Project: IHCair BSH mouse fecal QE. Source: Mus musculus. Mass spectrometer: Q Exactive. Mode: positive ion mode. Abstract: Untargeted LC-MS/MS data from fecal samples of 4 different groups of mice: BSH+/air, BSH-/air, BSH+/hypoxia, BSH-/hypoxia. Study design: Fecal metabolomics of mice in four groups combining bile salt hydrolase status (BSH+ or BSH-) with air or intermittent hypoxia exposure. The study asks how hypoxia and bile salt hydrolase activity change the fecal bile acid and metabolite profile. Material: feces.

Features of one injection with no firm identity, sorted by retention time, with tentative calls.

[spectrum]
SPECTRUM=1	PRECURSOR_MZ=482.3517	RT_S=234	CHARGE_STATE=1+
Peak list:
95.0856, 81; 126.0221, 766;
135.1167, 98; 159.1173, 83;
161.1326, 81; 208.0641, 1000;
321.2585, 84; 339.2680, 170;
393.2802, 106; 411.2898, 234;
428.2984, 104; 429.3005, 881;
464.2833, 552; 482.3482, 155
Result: Low-mass fragments fit 161.1326 C12H17+, 159.1173 C12H15+, 135.1167 C10H15+, 95.0856 C7H11+.

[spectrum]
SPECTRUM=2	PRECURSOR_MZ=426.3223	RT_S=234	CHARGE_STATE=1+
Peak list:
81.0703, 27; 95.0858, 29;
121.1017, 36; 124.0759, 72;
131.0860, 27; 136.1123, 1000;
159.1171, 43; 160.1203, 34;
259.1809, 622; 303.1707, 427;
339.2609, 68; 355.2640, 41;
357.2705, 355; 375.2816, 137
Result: Ion formula probably C24H44NO5+. Much of the strong signal is not assigned to this ion.

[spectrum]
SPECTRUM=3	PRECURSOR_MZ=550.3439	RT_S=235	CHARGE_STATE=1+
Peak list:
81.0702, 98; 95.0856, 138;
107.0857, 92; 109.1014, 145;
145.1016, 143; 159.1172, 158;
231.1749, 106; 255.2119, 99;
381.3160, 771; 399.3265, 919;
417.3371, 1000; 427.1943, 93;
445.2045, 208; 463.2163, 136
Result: C27H52NO8S+; most likely C27H48O8S as [M+NH4]+. No structure assigned.

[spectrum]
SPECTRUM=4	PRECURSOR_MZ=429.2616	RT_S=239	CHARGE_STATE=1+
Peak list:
81.0701, 15 C6H9+; 95.0857, 11 C7H11+;
119.0857, 12 C9H11+; 133.0650, 164 C9H9O+;
133.1011, 10 C10H13+; 135.0811, 10 C9H11O+;
157.1007, 11 C12H13+; 159.1173, 17 C12H15+;
162.1125, 14; 219.1377, 9 C14H19O2+;
252.1871, 15; 411.2491, 132;
411.2911, 18; 429.2618, 1000 precursor
Result: Ion formula probably C24H38NaO5+.

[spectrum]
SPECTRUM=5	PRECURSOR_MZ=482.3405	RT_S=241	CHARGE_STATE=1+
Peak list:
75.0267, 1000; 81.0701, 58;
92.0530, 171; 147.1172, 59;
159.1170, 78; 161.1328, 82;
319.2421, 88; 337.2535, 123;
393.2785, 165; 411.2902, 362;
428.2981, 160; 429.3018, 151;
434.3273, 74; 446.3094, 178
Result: Low-mass fragments fit 161.1328 C12H17+, 159.1170 C12H15+, 147.1172 C11H15+, 81.0701 C6H9+.

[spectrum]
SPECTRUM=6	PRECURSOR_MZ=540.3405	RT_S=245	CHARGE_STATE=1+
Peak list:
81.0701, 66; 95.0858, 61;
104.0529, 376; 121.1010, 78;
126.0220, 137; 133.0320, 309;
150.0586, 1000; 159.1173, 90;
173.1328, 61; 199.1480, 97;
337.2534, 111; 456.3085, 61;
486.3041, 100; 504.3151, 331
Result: Low-mass fragments fit 173.1328 C13H17+, 159.1173 C12H15+, 121.1010 C9H13+, 95.0858 C7H11+, 81.0701 C6H9+.

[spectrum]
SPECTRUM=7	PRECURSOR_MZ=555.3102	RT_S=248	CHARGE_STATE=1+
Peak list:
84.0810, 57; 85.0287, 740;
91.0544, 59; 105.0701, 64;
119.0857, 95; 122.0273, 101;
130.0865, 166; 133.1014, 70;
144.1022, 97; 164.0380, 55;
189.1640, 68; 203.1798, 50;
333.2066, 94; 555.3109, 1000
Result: Low-mass fragments fit 144.1022 C7H14NO2+, 133.1014 C10H13+, 130.0865 C6H12NO2+, 119.0857 C9H11+, 105.0701 C8H9+, 91.0544 C7H7+, 85.0287 C4H5O2+, 84.0810 C5H10N+. Ranked ion formulas (unconfirmed): C28H47N2O7S+ (100% of fragment height).

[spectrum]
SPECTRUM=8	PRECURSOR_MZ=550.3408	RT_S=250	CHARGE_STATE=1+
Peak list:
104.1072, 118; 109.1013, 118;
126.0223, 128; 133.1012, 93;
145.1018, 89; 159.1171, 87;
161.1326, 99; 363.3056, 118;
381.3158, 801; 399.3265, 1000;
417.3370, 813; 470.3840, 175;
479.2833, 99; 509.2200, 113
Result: C27H52NO8S+; most likely C27H48O8S as [M+NH4]+. No structure assigned.

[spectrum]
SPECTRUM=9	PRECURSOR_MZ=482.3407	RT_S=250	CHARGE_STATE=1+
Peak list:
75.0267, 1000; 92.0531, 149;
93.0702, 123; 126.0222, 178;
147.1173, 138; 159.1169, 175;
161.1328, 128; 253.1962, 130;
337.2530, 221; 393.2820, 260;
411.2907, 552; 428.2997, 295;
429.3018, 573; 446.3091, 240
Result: Low-mass fragments fit 161.1328 C12H17+, 159.1169 C12H15+, 147.1173 C11H15+, 93.0702 C7H9+.

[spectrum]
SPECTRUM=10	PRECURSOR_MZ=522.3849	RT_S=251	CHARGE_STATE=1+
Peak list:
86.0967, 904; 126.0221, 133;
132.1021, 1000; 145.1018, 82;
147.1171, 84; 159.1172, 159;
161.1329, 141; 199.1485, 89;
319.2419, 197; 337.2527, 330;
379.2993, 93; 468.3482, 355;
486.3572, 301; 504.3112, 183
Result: Low-mass fragments fit 161.1329 C12H17+, 159.1172 C12H15+, 147.1171 C11H15+, 145.1018 C11H13+, 132.1021 C6H14NO2+, 86.0967 C5H12N+.

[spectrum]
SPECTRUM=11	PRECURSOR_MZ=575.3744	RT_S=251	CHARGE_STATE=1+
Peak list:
126.0222, 308 C2H8NO3S+; 145.1015, 159 C11H13+;
159.1172, 149 C12H15+; 171.1175, 53 C13H15+;
185.1325, 48 C14H17+; 199.1485, 72 C15H19+;
213.1646, 62 C16H21+; 241.1941, 48;
250.1116, 68 C10H20NO4S+; 253.1953, 127 C19H25+;
281.2268, 60 C21H29+; 379.3004, 328;
504.3150, 1000 C29H46NO4S+; 522.3251, 744 C29H48NO5S+
Result: [M+NH4]+ of C29H51NO7S; a weak lead is CC(CCCC(C)C1CCC2C3C(O)CC4CC(O)CCC4(C)C3CC(O)C12C)C(=O)NCCS(=O)(=O)O or something close to it. Likely class: Steroids and steroid derivatives.
Chance of each structure for C29H51NO7S [M+NH4]+: CC(CCCC(C)C1CCC2C3C(O)CC4CC(O)CCC4(C)C3CC(O)C12C)C(=O)NCCS(=O)(=O)O (0.23) | CC(CCCC(C)C1CCC2C3C(O)CC4CC(O)CC(O)C4(C)C3CCC12C)C(=O)NCCS(=O)(=O)O (0.03) | not listed (0.74)

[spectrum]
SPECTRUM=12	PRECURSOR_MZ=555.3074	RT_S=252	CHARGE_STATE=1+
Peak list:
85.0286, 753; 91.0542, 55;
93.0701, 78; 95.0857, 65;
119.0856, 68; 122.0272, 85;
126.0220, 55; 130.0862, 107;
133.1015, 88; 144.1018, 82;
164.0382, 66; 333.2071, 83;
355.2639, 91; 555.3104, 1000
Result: Low-mass fragments fit 133.1015 C10H13+, 119.0856 C9H11+, 95.0857 C7H11+, 93.0701 C7H9+, 91.0542 C7H7+, 85.0286 C4H5O2+.

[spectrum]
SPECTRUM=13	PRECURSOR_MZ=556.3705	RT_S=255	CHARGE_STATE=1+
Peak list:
85.0287, 168 C4H5O2+; 120.0810, 762 C8H10N+;
136.0758, 112 C8H10NO+; 159.1170, 68 C12H15+;
161.1326, 78 C12H17+; 165.0552, 90 C9H9O3+;
166.0866, 1000 C9H12NO2+; 182.0815, 177 C9H12NO3+;
199.1484, 50 C15H19+; 253.1956, 48 C19H25+;
319.2425, 96 C24H31+; 337.2530, 169 C24H33O+;
502.3222, 79 C23H44N5O7+; 520.3440, 162
Result: Ion formula probably C27H50N5O7+. This spectrum alone may not be enough to confirm it.

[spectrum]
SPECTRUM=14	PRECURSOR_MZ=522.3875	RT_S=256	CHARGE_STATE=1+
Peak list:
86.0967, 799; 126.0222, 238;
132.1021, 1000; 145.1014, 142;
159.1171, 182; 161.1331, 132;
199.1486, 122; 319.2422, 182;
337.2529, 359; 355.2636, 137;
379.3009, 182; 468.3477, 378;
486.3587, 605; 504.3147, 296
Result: Low-mass fragments fit 161.1331 C12H17+, 159.1171 C12H15+, 145.1014 C11H13+, 132.1021 C6H14NO2+, 86.0967 C5H12N+.

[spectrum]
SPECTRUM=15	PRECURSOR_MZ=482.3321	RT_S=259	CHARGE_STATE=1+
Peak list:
75.0267, 1000 C3H7S+; 92.0530, 191 C3H10NS+;
147.1169, 37; 159.1170, 36;
161.1327, 39; 319.2429, 54 C24H31+;
337.2531, 74 C24H33O+; 398.3053, 34;
411.2895, 70; 428.2979, 100 C27H42NOS+;
429.3011, 62; 434.3271, 75 C26H44NO4+;
446.3099, 205 C27H44NO2S+; 464.3217, 135 C27H46NO3S+
Result: [M+H]+ of C27H47NO4S; best candidate, uncertain: CSCCNC(=O)CCC(C)C1CCC2C3C(O)C(O)C4CC(O)CCC4(C)C3CCC12C. Likely class: Steroids and steroid derivatives.
Chance of each structure for C27H47NO4S [M+H]+: CSCCNC(=O)CCC(C)C1CCC2C3C(O)C(O)C4CC(O)CCC4(C)C3CCC12C (0.57) | CSCCNC(=O)CCC(C)C1CCC2C3C(O)CC4CC(O)CCC4(C)C3CC(O)C12C (0.17) | not listed (0.26)

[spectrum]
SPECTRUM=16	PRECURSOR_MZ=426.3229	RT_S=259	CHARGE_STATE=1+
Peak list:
107.0857, 58 C8H11+; 133.1014, 58 C10H13+;
145.1014, 65 C11H13+; 147.1171, 82 C11H15+;
159.1171, 89 C12H15+; 161.1327, 90 C12H17+;
213.1641, 93 C16H21+; 231.1750, 72 C16H23O+;
247.1697, 85; 261.1853, 69;
319.2427, 56; 337.2530, 108 C24H33O+;
355.2638, 1000 C24H35O2+; 373.2743, 895 C24H37O3+
Result: [M+NH4]+ of C24H40O5, probably Muricholic acid, CC(CCC(=O)O)C1CCC2C3C(O)C(O)C4CC(O)CCC4(C)C3CCC12C.
Chance of each structure for C24H40O5 [M+NH4]+: Muricholic acid, CC(CCC(=O)O)C1CCC2C3C(O)C(O)C4CC(O)CCC4(C)C3CCC12C (0.71) | CC(CCC(=O)O)C1CCC2C3C(O)CC4CC(O)CCC4(C)C3C(O)CC12C (0.05) | not listed (0.24)

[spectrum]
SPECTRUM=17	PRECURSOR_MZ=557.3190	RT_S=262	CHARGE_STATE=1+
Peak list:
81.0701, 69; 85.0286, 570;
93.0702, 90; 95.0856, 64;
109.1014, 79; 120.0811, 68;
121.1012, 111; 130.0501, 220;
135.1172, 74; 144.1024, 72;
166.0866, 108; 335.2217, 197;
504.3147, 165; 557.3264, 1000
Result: Low-mass fragments fit 144.1024 C7H14NO2+, 135.1172 C10H15+, 130.0501 C5H8NO3+, 121.1012 C9H13+, 120.0811 C8H10N+, 109.1014 C8H13+, 95.0856 C7H11+, 93.0702 C7H9+, 85.0286 C4H5O2+, 81.0701 C6H9+.

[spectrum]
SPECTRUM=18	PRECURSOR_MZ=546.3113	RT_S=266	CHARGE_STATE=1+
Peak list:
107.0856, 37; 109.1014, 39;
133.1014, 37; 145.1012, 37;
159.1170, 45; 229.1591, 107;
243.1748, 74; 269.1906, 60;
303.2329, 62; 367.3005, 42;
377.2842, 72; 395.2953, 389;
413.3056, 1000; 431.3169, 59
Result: Ion formula probably C27H48NO8S+.

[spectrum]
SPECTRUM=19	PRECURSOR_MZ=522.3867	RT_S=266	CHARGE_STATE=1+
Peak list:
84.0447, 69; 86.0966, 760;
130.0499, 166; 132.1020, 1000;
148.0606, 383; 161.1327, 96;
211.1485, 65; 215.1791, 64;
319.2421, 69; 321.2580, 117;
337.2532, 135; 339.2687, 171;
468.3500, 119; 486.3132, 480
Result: Low-mass fragments fit 161.1327 C12H17+, 132.1020 C6H14NO2+, 130.0499 C5H8NO3+, 86.0966 C5H12N+, 84.0447 C4H6NO+.

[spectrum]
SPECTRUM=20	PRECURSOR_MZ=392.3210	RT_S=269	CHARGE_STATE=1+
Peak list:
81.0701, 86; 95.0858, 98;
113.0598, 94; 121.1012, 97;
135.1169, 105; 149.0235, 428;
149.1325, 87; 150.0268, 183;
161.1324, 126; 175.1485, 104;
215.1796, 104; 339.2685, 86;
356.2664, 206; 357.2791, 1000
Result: Low-mass fragments fit 161.1324 C12H17+, 149.1325 C11H17+, 135.1169 C10H15+, 121.1012 C9H13+, 113.0598 C6H9O2+, 95.0858 C7H11+, 81.0701 C6H9+.

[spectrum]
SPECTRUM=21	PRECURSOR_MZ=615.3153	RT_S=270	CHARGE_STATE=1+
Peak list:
146.0578, 67 C7H9NNaO+; 188.0688, 38;
190.0838, 30; 202.0840, 593 C10H13NNaO2+;
281.1635, 28; 313.1526, 1000;
325.1527, 357; 490.2321, 35;
615.3159, 298 precursor
Result: [M+Na]+ of C33H44N4O6, probably Urobilinogen, CCC1=C(C)C(Cc2[nH]c(Cc3[nH]c(CC4NC(=O)C(C)=C4CC)c(C)c3CCC(=O)O)c(CCC(=O)O)c2C)NC1=O. Likely class: Tetrapyrroles and derivatives.
Chance of each structure for C33H44N4O6 [M+Na]+: Urobilinogen, CCC1=C(C)C(Cc2[nH]c(Cc3[nH]c(CC4NC(=O)C(C)=C4CC)c(C)c3CCC(=O)O)c(CCC(=O)O)c2C)NC1=O (0.74) | CCC1=C(C)C(Cc2[nH]c(Cc3[nH]c(CC4NC(=O)C(CC)=C4C)c(C)c3CCC(=O)O)c(CCC(=O)O)c2C)NC1=O (0.08) | not listed (0.18)

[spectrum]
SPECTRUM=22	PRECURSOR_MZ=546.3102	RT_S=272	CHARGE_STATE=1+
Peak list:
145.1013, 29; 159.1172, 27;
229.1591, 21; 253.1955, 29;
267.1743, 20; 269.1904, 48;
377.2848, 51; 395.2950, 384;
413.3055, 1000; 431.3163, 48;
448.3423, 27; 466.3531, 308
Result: Ion formula probably C27H48NO8S+.

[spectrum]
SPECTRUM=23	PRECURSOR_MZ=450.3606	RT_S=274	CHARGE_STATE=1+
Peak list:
81.0701, 108 C6H9+; 95.0855, 141 C7H11+;
107.0855, 88 C8H11+; 109.1013, 89 C8H13+;
135.1172, 127 C10H15+; 147.1174, 127 C11H15+;
161.1323, 124 C12H17+; 175.1480, 126 C13H19+;
189.1640, 107 C14H21+; 201.1643, 86 C15H21+;
215.1800, 92 C16H23+; 243.2108, 85 C18H27+;
397.3107, 208 C27H41O2+; 415.3210, 1000 C27H43O3+
Result: C27H48NO4+; most likely C27H44O4 as [M+NH4]+. No structure assigned.

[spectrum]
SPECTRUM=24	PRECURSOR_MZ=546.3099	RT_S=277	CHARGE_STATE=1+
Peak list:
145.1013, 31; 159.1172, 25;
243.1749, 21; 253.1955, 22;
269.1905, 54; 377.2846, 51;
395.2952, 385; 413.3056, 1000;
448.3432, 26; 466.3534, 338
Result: Ion formula probably C27H48NO8S+.

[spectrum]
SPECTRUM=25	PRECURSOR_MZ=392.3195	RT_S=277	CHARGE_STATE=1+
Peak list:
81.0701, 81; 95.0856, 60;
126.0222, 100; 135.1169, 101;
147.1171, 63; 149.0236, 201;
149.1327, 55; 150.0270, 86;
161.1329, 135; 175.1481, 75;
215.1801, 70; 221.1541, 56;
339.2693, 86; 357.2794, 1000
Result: Low-mass fragments fit 161.1329 C12H17+, 149.1327 C11H17+, 147.1171 C11H15+, 135.1169 C10H15+, 95.0856 C7H11+, 81.0701 C6H9+.

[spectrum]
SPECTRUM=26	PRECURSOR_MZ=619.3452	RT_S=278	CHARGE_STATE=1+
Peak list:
148.0734, 132 C7H11NNaO+; 202.0841, 684 C10H13NNaO2+;
203.0871, 33; 287.1753, 43 C17H23N2O2+;
313.1523, 53; 314.1557, 69 C22H20NO+;
315.1684, 1000 C16H24N2NaO3+; 326.1566, 23;
327.1683, 195; 494.2292, 23;
619.3480, 227 precursor
Result: [M+Na]+ of C33H48N4O6, probably Stercobilinogen, CCC1C(=O)NC(Cc2[nH]c(Cc3[nH]c(CC4NC(=O)C(C)C4CC)c(C)c3CCC(=O)O)c(CCC(=O)O)c2C)C1C.
Chance of each structure for C33H48N4O6 [M+Na]+: Stercobilinogen, CCC1C(=O)NC(Cc2[nH]c(Cc3[nH]c(CC4NC(=O)C(C)C4CC)c(C)c3CCC(=O)O)c(CCC(=O)O)c2C)C1C (0.76) | not listed (0.24)

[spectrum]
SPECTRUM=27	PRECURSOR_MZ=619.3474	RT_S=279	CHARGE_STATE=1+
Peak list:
136.1127, 30; 148.0736, 158 C7H11NNaO+;
202.0842, 658 C10H13NNaO2+; 203.0879, 41;
269.1642, 75; 287.1750, 99 C17H23N2O2+;
313.1541, 34; 314.1553, 58 C22H20NO+;
315.1684, 1000 C16H24N2NaO3+; 316.1718, 29;
327.1683, 192; 486.3416, 32;
494.2262, 52 C25H33N3NaO6+; 619.3480, 209 precursor
Result: [M+Na]+ of C33H48N4O6, probably Stercobilinogen, CCC1C(=O)NC(Cc2[nH]c(Cc3[nH]c(CC4NC(=O)C(C)C4CC)c(C)c3CCC(=O)O)c(CCC(=O)O)c2C)C1C.
Chance of each structure for C33H48N4O6 [M+Na]+: Stercobilinogen, CCC1C(=O)NC(Cc2[nH]c(Cc3[nH]c(CC4NC(=O)C(C)C4CC)c(C)c3CCC(=O)O)c(CCC(=O)O)c2C)C1C (0.75) | not listed (0.25)

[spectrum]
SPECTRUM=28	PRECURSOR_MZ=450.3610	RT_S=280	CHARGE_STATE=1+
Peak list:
76.0760, 105; 95.0856, 71 C7H11+;
126.0221, 158; 135.1169, 70 C10H15+;
159.1172, 95 C12H15+; 213.1638, 96 C16H21+;
215.1796, 95 C16H23+; 227.1800, 74 C17H23+;
321.2577, 65 C24H33+; 339.2688, 104 C24H35O+;
397.3107, 1000 C27H41O2+; 414.2980, 92;
414.3444, 289; 415.3213, 430 C27H43O3+
Result: C27H48NO4+; most likely C27H44O4 as [M+NH4]+. No structure assigned.
Chance of each structure for C27H44O4 [M+NH4]+: 3beta,7alpha-Dihydroxy-5-cholestenoate, CC(CCCC(C)C1CCC2C3C(O)C=C4CC(O)CCC4(C)C3CCC12C)C(=O)O (0.17) | CC(CCCC(C)C1CCC2C3=CCC4CC(O)CCC4(C)C3CC(O)C21C)C(=O)O (in silico) (0.03) | not listed (0.80)

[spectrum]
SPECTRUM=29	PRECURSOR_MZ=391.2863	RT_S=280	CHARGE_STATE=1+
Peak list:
95.0856, 58 C7H11+; 107.0857, 71 C8H11+;
121.1016, 64 C9H13+; 145.1015, 69 C11H13+;
147.1170, 74 C11H15+; 149.0236, 1000 C8H5O3+;
161.1326, 59 C12H17+; 167.0343, 89 C8H7O4+;
215.1800, 162 C16H23+; 309.2574, 98 C23H33+;
327.2686, 321 C23H35O+; 337.2534, 89 C24H33O+;
355.2639, 429 C24H35O2+; 373.2746, 162 C24H37O3+
Result: [M+H]+ of C24H38O4; probably 12-Ketolithocholic acid, CC(CCC(=O)O)C1CCC2C3CCC4CC(O)CCC4(C)C3CC(=O)C12C or a near isomer.
Chance of each structure for C24H38O4 [M+H]+: 12-Ketolithocholic acid, CC(CCC(=O)O)C1CCC2C3CCC4CC(O)CCC4(C)C3CC(=O)C12C (0.29) | 3beta-Hydroxy-11-oxo-5beta-cholan-24-oic Acid, CC(CCC(=O)O)C1CCC2C3CCC4CC(O)CCC4(C)C3C(=O)CC12C (0.12) | 3alpha,7beta-Dihydroxy-5beta-chol-22-en-24-oic Acid, CC(C=CC(=O)O)C1CCC2C3C(O)CC4CC(O)CCC4(C)C3CCC12C (0.06) | 7beta-Hydroxy-12-oxo-5beta-cholan-24-oic Acid, CC(CCC(=O)O)C1CCC2C3C(O)CC4CCCCC4(C)C3CC(=O)C12C (0.05) | not listed (0.48)
